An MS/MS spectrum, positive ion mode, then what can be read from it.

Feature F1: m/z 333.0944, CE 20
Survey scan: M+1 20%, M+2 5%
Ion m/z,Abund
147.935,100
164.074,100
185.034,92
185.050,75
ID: Best ion formula, uncertain: C17H17O7+. Another ion of the same compound would help confirm this. Much of the strong signal is not assigned to this ion. RT = 0.3 min

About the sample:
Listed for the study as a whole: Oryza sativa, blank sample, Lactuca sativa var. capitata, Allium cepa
Acquired on: Waters Xevo G2 Q-Tof
Run details: tissue: fruit; organism: Fragaria x ananassa
Data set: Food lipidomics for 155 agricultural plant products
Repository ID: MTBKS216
